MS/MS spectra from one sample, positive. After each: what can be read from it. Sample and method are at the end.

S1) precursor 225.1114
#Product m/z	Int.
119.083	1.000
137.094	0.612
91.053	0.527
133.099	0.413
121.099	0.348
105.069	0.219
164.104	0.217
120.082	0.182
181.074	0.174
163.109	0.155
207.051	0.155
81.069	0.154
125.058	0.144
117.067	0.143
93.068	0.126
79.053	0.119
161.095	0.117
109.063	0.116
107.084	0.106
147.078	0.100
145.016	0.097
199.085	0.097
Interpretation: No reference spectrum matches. Tentative formulas, best first: C12H17O4+ (score 0.74, explains 83%). If right, neutral C12H16O4, [M+H]+. If C12H17O4+: assigned ions: 163.109 C11H15O+, 161.095 C11H13O+, 147.078 C10H11O+, 137.094 C9H13O+, 133.099 C10H13+, 125.058 C7H9O2+, 121.099 C9H13+, 119.083 C9H11+, 109.063 C7H9O+, 107.084 C8H11+, 105.069 C8H9+, 93.068 C7H9+, 91.053 C7H7+, 81.069 C6H9+, 79.053 C6H7+. Precursor loses CH2O2 + H2O to 161.095, C5H8O4 to 93.068, C6H10O4 to 79.053. Retention 169 s.

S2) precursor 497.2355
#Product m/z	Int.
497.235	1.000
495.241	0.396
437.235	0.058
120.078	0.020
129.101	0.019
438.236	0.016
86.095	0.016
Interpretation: Composition C20H42KO11+; not identified further. Another ion of the same compound would help confirm this. Retention 173 s.

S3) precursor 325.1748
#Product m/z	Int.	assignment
164.068	1.000	C9H10NO2+
136.073	0.481	C8H10NO+
182.079	0.139	C9H12NO3+
165.072	0.105
124.074	0.093	C7H10NO+
126.089	0.049	C7H12NO+
Interpretation: Best ion formula, uncertain: C16H25N2O5+. This spectrum alone may not be enough to confirm it. Estimated probability 0.69. Retention 175 s.

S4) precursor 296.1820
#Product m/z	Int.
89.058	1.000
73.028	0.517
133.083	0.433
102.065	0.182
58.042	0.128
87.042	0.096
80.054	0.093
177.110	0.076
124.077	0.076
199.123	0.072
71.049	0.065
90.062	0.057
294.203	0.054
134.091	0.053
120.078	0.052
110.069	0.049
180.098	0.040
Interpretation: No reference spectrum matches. Tentative formulas, best first: C16H26NO4+ (score 0.17, explains 75%). Fragments with one fitting formula: 89.058 C4H9O2+, 87.042 C4H7O2+, 73.028 C3H5O2+. Possible markers: 89.058 (polyethylene glycol unit). Retention 185 s.

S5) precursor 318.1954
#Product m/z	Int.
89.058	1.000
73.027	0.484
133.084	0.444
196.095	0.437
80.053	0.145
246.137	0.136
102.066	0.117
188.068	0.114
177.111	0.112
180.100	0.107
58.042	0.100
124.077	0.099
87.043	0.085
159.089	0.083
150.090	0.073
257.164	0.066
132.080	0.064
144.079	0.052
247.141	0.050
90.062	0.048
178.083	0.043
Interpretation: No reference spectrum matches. No confident formula. Fragments with one fitting formula: 144.079 C10H10N+, 132.080 C9H10N+, 89.058 C4H9O2+, 87.043 C4H7O2+, 73.027 C3H5O2+. Possible markers: 89.058 (polyethylene glycol unit). Retention 189 s.

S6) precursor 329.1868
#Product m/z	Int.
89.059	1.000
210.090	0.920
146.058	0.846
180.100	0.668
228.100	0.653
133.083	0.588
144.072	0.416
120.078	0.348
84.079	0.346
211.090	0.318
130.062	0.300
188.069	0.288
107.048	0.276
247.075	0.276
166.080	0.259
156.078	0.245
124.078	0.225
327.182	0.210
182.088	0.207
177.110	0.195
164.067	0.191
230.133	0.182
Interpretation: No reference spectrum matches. No confident formula. Fragments with one fitting formula: 89.059 C4H9O2+, 84.079 C5H10N+. Possible markers: 89.059 (polyethylene glycol unit), 84.079 (lysine or pipecolate immonium). Retention 190 s.

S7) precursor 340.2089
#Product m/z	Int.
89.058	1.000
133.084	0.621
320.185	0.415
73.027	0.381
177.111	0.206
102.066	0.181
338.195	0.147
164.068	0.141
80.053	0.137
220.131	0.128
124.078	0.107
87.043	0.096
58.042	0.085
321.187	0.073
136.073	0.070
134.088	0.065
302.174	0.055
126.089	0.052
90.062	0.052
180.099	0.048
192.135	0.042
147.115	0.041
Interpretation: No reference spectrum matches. Tentative formulas, best first: C18H30NO5+ (score 0.34, explains 85%). Fragments with one fitting formula: 89.058 C4H9O2+, 87.043 C4H7O2+, 73.027 C3H5O2+. Possible markers: 89.058 (polyethylene glycol unit). Retention 191 s.

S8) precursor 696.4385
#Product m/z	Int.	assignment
133.084	1.000	C6H13O3+
89.058	0.496	C4H9O2+
177.110	0.458	C8H17O4+
679.411	0.259
696.438	0.191	C30H66NO16+ precursor
221.137	0.103	C10H21O5+
680.414	0.100
134.087	0.077
175.095	0.068	C8H15O4+
87.042	0.063	C4H7O2+
131.068	0.063	C6H11O3+
265.163	0.056	C12H25O6+
178.114	0.044
309.190	0.041
Interpretation: [M+NH4]+ of C30H62O16; a weak lead is HO-PEG15-OH, OCCOCCOCCOCCOCCOCCOCCOCCOCCOCCOCCOCCOCCOCCOCCO or something close to it. Another ion of the same compound would help confirm this. Estimated probability 0.51. Retention 191 s.

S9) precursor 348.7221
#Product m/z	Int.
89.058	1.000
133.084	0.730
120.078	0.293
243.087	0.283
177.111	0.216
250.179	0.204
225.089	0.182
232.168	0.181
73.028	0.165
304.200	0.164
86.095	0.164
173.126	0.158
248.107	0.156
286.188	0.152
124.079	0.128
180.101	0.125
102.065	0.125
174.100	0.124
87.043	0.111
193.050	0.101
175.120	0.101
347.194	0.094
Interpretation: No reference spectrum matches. No confident formula. Fragments with one fitting formula: 89.058 C4H9O2+, 87.043 C4H7O2+, 86.095 C5H12N+, 73.028 C3H5O2+. Possible markers: 89.058 (polyethylene glycol unit), 86.095 (leucine or isoleucine immonium). Retention 193 s.

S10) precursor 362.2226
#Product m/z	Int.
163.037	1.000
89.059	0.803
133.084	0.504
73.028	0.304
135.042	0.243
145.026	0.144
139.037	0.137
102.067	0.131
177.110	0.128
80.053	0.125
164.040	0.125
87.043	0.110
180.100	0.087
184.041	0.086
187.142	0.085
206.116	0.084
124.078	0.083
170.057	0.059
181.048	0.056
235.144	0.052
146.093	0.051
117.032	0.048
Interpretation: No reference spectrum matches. No confident formula. Fragments with one fitting formula: 89.059 C4H9O2+, 87.043 C4H7O2+, 73.028 C3H5O2+. Possible markers: 89.059 (polyethylene glycol unit). Retention 195 s.

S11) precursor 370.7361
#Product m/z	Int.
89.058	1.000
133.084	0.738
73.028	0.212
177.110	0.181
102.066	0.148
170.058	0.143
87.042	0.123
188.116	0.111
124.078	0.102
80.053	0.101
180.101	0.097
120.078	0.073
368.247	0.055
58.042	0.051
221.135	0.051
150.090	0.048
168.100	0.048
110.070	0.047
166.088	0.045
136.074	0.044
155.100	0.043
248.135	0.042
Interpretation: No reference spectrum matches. No confident formula. Fragments with one fitting formula: 89.058 C4H9O2+, 87.042 C4H7O2+, 73.028 C3H5O2+. Possible markers: 89.058 (polyethylene glycol unit). Retention 195 s.

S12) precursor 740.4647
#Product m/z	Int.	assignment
133.084	1.000	C6H13O3+
89.058	0.498	C4H9O2+
177.110	0.443	C8H17O4+
740.465	0.208
723.439	0.201
221.137	0.099	C10H21O5+
724.441	0.088
87.043	0.070	C4H7O2+
175.095	0.070	C8H15O4+
134.087	0.067
131.068	0.063	C6H11O3+
265.164	0.056
309.190	0.043
Interpretation: [M+NH4]+ of C32H66O17; best candidate, uncertain: HO-PEG16-OH, OCCOCCOCCOCCOCCOCCOCCOCCOCCOCCOCCOCCOCCOCCOCCOCCO. Estimated probability 0.69. Retention 196 s.
Candidates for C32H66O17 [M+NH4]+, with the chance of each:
- HO-PEG16-OH, OCCOCCOCCOCCOCCOCCOCCOCCOCCOCCOCCOCCOCCOCCOCCOCCO, p=0.69
- not listed, p=0.31

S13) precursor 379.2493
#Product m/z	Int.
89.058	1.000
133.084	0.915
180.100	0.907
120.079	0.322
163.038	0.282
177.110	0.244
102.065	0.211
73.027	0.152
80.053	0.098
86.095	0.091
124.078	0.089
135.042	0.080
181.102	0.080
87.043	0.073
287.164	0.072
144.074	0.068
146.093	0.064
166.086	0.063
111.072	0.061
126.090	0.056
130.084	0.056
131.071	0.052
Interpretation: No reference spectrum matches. No confident formula. Fragments with one fitting formula: 89.058 C4H9O2+, 87.043 C4H7O2+, 86.095 C5H12N+, 73.027 C3H5O2+. Possible markers: 89.058 (polyethylene glycol unit). Retention 196 s.

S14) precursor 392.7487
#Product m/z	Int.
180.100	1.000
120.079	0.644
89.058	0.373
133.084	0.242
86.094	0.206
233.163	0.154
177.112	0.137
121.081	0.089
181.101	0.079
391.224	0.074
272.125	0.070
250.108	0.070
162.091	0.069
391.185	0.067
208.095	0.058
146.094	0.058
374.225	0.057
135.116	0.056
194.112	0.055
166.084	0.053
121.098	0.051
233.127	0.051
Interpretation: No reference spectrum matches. No confident formula. Fragments with one fitting formula: 135.116 C10H15+, 89.058 C4H9O2+, 86.094 C5H12N+. Possible markers: 89.058 (polyethylene glycol unit), 86.094 (leucine or isoleucine immonium). Retention 199 s.

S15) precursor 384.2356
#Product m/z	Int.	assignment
273.184	1.000	C18H25O2+
255.173	0.908	C18H23O+
283.168	0.860	C19H23O2+
301.178	0.784	C19H25O3+
180.100	0.690	C10H14NO2+
259.143	0.471
237.162	0.435	C18H21+
137.094	0.396	C9H13O+
165.089	0.320	C10H13O2+
109.099	0.290	C8H13+
239.178	0.283	C18H23+
329.173	0.281
145.099	0.260	C11H13+
199.117	0.256
120.079	0.256	C8H10N+
319.190	0.252	C19H27O4+
89.058	0.250	C4H9O2+
153.090	0.239	C9H13O2+
227.177	0.236	C17H23+
302.182	0.235
256.175	0.234
147.114	0.230	C11H15+
Interpretation: Best ion formula, uncertain: C20H34NO6+. Another ion of the same compound would help confirm this. Estimated probability 0.60. Retention 200 s.

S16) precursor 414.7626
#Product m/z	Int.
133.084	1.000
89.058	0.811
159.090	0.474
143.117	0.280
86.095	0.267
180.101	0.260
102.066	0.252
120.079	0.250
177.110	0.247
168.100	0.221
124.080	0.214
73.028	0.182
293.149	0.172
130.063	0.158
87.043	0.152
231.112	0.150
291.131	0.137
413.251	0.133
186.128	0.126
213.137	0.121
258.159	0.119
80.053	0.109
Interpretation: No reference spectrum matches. No confident formula. Fragments with one fitting formula: 89.058 C4H9O2+, 87.043 C4H7O2+, 86.095 C5H12N+, 73.028 C3H5O2+. Possible markers: 89.058 (polyethylene glycol unit), 86.095 (leucine or isoleucine immonium). Retention 201 s.

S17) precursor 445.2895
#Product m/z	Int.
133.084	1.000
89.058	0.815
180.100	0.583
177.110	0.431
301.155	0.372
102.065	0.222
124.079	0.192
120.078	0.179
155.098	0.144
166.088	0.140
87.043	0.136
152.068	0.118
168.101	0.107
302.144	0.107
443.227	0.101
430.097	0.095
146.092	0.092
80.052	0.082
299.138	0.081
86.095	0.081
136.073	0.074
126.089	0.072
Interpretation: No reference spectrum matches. No confident formula. Fragments with one fitting formula: 89.058 C4H9O2+, 87.043 C4H7O2+, 86.095 C5H12N+. Possible markers: 89.058 (polyethylene glycol unit). Retention 202 s.

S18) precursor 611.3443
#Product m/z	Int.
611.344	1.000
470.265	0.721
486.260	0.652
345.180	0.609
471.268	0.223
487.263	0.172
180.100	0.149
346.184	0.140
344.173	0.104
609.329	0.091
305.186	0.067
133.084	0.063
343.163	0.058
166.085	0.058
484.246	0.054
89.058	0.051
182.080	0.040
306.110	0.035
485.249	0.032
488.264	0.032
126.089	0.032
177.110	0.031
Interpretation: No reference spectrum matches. Tentative formulas, best first: C38H47N2O5+ (score 0.15, explains 100%). Fragments with one fitting formula: 89.058 C4H9O2+. Retention 203 s.

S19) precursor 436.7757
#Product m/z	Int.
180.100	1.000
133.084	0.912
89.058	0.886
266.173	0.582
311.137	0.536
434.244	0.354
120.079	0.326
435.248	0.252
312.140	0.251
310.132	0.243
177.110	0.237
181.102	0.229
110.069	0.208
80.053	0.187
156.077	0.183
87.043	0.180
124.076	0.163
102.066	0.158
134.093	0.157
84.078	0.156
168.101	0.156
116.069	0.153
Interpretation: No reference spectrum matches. No confident formula. Fragments with one fitting formula: 116.069 C5H10NO2+, 89.058 C4H9O2+, 87.043 C4H7O2+, 84.078 C5H10N+. Possible markers: 89.058 (polyethylene glycol unit), 84.078 (lysine or pipecolate immonium). Retention 204 s.

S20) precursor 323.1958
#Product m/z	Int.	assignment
180.101	1.000	C10H14NO2+
108.079	0.741	C7H10N+
168.101	0.445	C9H14NO2+
166.085	0.273	C9H12NO2+
138.089	0.250	C8H12NO+
245.165	0.224
124.074	0.165	C7H10NO+
122.094	0.158	C8H12N+
258.112	0.147
162.087	0.146
181.103	0.139
156.101	0.109	C8H14NO2+
120.079	0.104	C8H10N+
230.113	0.091	C14H16NO2+
196.094	0.088	C10H14NO3+
150.089	0.087	C9H12NO+
95.084	0.086	C7H11+
136.074	0.085	C8H10NO+
164.069	0.083	C9H10NO2+
182.114	0.081	C10H16NO2+
321.215	0.078
167.090	0.075
Interpretation: Best ion formula, uncertain: C17H27N2O4+. Estimated probability 0.64. Retention 207 s.

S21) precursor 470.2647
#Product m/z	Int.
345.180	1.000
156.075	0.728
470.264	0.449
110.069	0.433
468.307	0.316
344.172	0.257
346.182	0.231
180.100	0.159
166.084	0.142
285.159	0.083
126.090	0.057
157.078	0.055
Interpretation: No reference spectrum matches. Tentative formulas, best first: C26H36N3O5+ (score 0.08, explains 82%). Retention 207 s.

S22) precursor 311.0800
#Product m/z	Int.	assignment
156.075	1.000	C6H10N3O2+ (*Nc1cc(OC)nc(OC)n1)
108.042	0.449	C6H6NO+
156.009	0.382	C6H6NO2S+ (*S(=O)(=O)c1ccc(N)cc1)
311.080	0.153	C12H15N4O4S+ precursor
92.048	0.132	C6H6N+ (*c1ccc(N)cc1)
245.102	0.118	C12H13N4O2+
154.059	0.115	C6H8N3O2+ (*Nc1cc(OC)nc(OC)n1)
173.056	0.093
155.067	0.077
157.077	0.076
218.022	0.065	C6H8N3O4S+ (*S(=O)(=O)Nc1cc(OC)nc(OC)n1)
230.079	0.050
157.046	0.050
127.048	0.048	C5H7N2O2+
141.052	0.041
Interpretation: Likely Sulfadimethoxine, COc1cc(NS(=O)(=O)c2ccc(N)cc2)nc(OC)n1 (C12H14N4O4S, [M+H]+). Estimated probability 0.78. Retention 210 s.
Candidates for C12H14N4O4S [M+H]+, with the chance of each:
- Sulfadimethoxine, COc1cc(NS(=O)(=O)c2ccc(N)cc2)nc(OC)n1, p=0.78
- sulphamoprine, COc1cc(OC)nc(NS(=O)(=O)c2ccc(N)cc2)n1, p=0.09
- Sulfadoxine, COc1ncnc(NS(=O)(=O)c2ccc(N)cc2)c1OC, p=0.05
- not listed, p=0.08

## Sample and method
Organism or sample type: Homo sapiens
Acquired on: maXis
Material: homogenized human fecal material
Method: positive polarity, maXis Q-TOF
Data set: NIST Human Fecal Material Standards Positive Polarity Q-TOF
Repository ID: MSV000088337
